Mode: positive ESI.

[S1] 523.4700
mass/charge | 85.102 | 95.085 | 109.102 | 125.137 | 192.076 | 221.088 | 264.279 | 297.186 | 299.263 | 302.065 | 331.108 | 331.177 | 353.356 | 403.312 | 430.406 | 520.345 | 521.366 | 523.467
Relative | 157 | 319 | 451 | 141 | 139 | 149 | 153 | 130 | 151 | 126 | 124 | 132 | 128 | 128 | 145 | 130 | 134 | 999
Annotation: Fragments with one fitting formula: 109.102 C8H13+, 85.102 C6H13+. It comes off at 630 s.

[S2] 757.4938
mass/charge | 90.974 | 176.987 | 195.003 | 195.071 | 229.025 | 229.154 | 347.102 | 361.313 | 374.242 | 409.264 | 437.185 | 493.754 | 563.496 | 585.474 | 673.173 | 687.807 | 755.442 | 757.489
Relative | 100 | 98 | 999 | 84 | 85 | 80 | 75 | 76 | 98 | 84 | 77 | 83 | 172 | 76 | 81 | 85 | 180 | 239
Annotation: Best ion formula, uncertain: C39H75NaO10P+. It comes off at 741 s.
Peak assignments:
  m/z 361.313 C24H41O2+
  m/z 229.154 C14H22NaO+
  m/z 195.003 C3H9NaO6P+

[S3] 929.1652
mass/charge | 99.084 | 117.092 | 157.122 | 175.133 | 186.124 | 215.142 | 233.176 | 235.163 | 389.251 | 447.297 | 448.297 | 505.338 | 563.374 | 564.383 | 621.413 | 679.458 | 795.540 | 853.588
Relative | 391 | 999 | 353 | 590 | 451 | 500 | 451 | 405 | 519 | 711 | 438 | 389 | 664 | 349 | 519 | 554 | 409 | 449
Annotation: Unassigned. It comes off at 656 s.

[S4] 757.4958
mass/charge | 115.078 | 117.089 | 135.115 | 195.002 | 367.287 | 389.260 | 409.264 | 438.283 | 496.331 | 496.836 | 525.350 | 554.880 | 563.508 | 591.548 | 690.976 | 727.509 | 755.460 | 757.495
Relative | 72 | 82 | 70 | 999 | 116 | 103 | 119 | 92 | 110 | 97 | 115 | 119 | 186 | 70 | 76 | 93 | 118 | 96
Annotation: Best ion formula, uncertain: C39H75NaO10P+. It comes off at 648 s.
Peak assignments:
  m/z 757.495 C39H75NaO10P+ (precursor)
  m/z 563.508 C36H67O4+
  m/z 525.350 C26H54O8P+
  m/z 367.287 C22H39O4+

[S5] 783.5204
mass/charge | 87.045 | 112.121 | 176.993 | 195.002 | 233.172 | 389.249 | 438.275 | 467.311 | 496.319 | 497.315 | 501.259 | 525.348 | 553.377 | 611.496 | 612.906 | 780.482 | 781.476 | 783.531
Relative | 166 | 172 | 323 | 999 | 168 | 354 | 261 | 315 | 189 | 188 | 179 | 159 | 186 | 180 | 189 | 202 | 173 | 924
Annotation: Best ion formula, uncertain: C41H77NaO10P+. This scan alone may not settle the call. It comes off at 717 s.
Peak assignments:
  m/z 467.311 C23H48O7P+
  m/z 176.993 C3H7NaO5P+
  m/z 87.045 C4H7O2+

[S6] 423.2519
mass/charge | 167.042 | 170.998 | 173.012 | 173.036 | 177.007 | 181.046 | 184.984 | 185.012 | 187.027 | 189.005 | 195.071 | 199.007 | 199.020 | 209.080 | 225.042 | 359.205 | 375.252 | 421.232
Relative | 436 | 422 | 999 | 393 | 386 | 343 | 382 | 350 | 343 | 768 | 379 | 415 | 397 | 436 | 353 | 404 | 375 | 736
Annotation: Mass differences fit CH4S to 375.252. It comes off at 712 s.

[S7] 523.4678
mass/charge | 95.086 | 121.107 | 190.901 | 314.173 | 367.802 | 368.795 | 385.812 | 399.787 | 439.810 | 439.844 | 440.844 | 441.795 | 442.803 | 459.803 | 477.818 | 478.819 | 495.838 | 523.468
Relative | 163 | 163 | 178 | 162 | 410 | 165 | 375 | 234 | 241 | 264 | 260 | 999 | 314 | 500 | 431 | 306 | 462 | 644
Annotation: Fragments with one fitting formula: 95.086 C7H11+. It comes off at 841 s.

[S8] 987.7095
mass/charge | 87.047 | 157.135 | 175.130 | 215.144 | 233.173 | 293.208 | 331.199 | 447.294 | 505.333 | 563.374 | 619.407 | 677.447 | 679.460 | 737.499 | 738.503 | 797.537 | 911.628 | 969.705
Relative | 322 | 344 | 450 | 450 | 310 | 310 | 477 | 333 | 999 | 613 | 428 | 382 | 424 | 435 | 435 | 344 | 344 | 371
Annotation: Mass differences fit H2O to 969.705. Fragments with one fitting formula: 157.135 C8H17N2O+. It comes off at 713 s.

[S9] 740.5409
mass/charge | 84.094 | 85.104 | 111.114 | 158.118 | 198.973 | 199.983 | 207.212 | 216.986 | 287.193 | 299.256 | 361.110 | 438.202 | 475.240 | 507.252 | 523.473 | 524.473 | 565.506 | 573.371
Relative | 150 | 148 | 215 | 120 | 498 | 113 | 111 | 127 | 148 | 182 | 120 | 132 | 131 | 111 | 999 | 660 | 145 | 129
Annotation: Best ion formula, uncertain: C38H79NO10P+. Another ion of the same compound would help confirm this. It comes off at 653 s.
Peak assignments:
  m/z 573.371 C27H58O10P+
  m/z 523.473 C33H63O4+
  m/z 299.256 C18H35O3+
  m/z 207.212 C15H27+
  m/z 158.118 C8H16NO2+

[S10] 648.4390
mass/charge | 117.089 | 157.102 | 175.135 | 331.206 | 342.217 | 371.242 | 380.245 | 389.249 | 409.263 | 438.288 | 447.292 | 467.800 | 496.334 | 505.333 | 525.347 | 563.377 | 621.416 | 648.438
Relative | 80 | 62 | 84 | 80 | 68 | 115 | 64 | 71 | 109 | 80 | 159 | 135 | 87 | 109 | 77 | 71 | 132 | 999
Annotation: Unknown. It comes off at 681 s.

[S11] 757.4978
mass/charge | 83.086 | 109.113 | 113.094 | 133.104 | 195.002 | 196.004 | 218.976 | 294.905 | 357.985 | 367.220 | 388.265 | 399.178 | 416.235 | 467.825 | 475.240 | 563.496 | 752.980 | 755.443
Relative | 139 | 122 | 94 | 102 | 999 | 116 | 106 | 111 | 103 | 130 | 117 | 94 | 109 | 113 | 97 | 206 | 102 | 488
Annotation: Best ion formula, uncertain: C39H75NaO10P+. It comes off at 690 s.
Peak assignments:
  m/z 83.086 C6H11+

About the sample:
Source given for the study: environmental samples
Acquired on: maXis
Preparation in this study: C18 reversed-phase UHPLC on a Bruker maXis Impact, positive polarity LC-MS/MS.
Material: bacterial isolate
Setting: cave
Project: Cave Bacteria Metabolic Profiling
